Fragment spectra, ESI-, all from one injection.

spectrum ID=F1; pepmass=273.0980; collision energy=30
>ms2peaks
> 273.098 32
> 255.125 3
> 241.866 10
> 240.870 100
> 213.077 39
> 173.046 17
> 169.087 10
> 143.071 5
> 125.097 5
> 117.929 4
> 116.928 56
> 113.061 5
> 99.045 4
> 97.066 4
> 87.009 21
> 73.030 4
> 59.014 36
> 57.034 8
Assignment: Ion formula probably C12H17O7-. The spectrum may be mixed. Retention time: 26.5 min.

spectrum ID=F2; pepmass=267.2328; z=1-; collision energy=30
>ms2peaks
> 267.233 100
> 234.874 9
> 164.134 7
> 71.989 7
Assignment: Ion formula probably C17H31O2-. This scan alone may not settle the call. Retention time: 26.5 min.

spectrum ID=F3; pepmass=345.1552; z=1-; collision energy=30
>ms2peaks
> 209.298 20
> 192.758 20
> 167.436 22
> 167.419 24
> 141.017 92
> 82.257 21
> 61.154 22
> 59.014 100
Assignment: Composition C16H25O8-; not identified further. This scan alone may not settle the call. Much of the strong signal is not assigned to this ion. The spectrum may be mixed. Retention time: 26.5 min.

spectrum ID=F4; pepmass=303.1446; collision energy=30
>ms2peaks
> 112.002 25
> 59.014 100 C2H3O2-
Assignment: Ion formula probably C14H23O7-. This scan alone may not settle the call. The spectrum may be mixed. Retention time: 26.4 min.

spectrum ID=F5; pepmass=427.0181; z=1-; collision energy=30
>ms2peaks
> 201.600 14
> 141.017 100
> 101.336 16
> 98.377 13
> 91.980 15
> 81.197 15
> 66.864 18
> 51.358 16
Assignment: Reads as salt cluster ion (C10H16O11Na5-). This scan alone may not settle the call. Retention time: 26.4 min.

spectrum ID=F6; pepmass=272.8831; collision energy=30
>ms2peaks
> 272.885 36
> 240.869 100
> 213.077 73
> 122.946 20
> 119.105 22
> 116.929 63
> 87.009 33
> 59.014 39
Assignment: Unknown. The spectrum may be mixed. Retention time: 26.5 min.

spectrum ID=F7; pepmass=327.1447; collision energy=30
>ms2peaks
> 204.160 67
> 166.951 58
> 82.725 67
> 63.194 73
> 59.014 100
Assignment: Ion formula probably C16H23O7-. This scan alone may not settle the call. Much of the strong signal is not assigned to this ion. The spectrum may be mixed. Retention time: 26.4 min.

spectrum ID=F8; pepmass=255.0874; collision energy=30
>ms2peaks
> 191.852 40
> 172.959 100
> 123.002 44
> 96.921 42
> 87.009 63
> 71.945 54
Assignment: Ion formula probably C12H15O6-. This scan alone may not settle the call. The spectrum may be mixed. Retention time: 26.5 min.

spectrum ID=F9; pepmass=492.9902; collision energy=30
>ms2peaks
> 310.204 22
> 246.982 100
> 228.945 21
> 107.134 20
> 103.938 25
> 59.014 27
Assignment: Reads as inorganic or metal-containing ion. This scan alone may not settle the call. Retention time: 26.5 min.

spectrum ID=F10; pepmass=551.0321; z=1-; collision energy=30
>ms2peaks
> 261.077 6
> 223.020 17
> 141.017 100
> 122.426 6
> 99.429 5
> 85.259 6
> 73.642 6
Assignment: Reads as salt cluster ion (C14H21O14Na6-). This scan alone may not settle the call. Retention time: 26.5 min.

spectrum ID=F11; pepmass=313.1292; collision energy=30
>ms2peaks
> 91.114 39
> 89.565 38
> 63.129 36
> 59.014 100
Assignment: Ion formula probably C15H21O7-. This scan alone may not settle the call. Much of the strong signal is not assigned to this ion. Retention time: 26.6 min.

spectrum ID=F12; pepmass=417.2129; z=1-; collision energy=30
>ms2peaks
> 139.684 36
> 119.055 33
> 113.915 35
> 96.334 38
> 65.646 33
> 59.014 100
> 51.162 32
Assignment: Composition C20H33O9-; not identified further. This scan alone may not settle the call. Much of the strong signal is not assigned to this ion. Retention time: 26.5 min.

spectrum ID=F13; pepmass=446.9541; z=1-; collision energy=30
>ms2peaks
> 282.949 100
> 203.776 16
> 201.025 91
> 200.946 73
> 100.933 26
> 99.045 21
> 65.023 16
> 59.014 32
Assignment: Reads as inorganic or metal-containing ion. This scan alone may not settle the call. The spectrum may be mixed. Retention time: 26.5 min.

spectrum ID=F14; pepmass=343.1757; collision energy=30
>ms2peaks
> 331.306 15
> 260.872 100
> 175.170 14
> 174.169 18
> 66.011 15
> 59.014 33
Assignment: Composition C17H27O7-; not identified further. This scan alone may not settle the call. Much of the strong signal is not assigned to this ion. The spectrum may be mixed. Retention time: 26.4 min.

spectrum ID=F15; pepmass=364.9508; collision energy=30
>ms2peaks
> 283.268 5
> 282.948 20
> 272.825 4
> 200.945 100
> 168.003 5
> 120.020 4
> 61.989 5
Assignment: Candidate ion formulas, none certain: C8H7N4O7P2S- (83% of fragment height). Retention time: 26.4 min.

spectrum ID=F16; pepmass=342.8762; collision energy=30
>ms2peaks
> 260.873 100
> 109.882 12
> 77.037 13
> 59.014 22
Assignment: Reads as inorganic or metal-containing ion. The spectrum may be mixed. Retention time: 26.5 min.

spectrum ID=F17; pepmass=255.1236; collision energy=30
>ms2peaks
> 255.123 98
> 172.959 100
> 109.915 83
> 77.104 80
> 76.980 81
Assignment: Ion formula probably C13H19O5-. This scan alone may not settle the call. The spectrum may be mixed. Retention time: 26.4 min.

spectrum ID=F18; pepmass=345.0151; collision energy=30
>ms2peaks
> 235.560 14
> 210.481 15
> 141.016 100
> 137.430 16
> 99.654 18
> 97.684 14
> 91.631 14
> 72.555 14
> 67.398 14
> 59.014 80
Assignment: Reads as salt cluster ion (C8H13O9Na4-). The spectrum may be mixed. Retention time: 26.4 min.

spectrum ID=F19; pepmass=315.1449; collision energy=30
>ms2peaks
> 87.009 25 C3H3O3-
> 75.689 21
> 71.220 19
> 65.798 20
> 59.815 19
> 59.014 100 C2H3O2-
> 54.777 23
Assignment: Ion formula probably C15H23O7-. Retention time: 26.5 min.

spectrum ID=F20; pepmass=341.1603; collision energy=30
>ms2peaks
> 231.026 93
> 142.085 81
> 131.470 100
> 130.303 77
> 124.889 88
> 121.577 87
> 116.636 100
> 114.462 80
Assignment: Ion formula probably C17H25O7-. This ion alone may not settle the call. Much of the strong signal is not assigned to this ion. The spectrum may be mixed. Retention time: 26.4 min.

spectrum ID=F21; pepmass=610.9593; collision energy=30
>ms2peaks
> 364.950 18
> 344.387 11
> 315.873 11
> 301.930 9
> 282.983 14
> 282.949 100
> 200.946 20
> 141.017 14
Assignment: Reads as inorganic or metal-containing ion. Retention time: 26.4 min.

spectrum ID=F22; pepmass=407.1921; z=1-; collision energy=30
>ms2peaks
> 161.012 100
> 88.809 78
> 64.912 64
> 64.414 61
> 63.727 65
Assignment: Ion formula probably C18H31O10-. This scan alone may not settle the call. Much of the strong signal is not assigned to this ion. Retention time: 26.5 min.

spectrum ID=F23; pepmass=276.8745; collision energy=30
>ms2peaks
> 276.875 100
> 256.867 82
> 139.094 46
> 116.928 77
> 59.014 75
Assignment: Reads as inorganic or metal-containing ion. The spectrum may be mixed. Retention time: 26.5 min.

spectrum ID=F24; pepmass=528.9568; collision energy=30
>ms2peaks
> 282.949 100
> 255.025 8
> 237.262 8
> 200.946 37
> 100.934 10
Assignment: Reads as inorganic or metal-containing ion. Retention time: 26.4 min.

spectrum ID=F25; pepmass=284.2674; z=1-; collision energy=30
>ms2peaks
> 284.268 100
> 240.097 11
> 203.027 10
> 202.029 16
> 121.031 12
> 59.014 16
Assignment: Ion formula probably C18H35O2-. The selected precursor is its M+1 isotope peak. Retention time: 26.6 min.

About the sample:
Organism: Caenorhabditis elegans
Instrument: Thermo Orbitrap ID-X Tribrid
Study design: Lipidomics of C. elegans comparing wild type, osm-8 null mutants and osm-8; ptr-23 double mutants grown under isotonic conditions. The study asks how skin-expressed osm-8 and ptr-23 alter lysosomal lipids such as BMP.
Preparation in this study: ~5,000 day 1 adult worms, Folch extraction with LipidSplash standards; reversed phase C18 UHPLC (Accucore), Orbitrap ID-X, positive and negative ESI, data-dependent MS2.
Run details: time: day 1 adult; method: negative mode lipidomics, C18; material: whole worms (day 1 adults); medium: NGM plates with OP50, 51 mM NaCl; genotype: osm-8(dr170) mutant
Dataset: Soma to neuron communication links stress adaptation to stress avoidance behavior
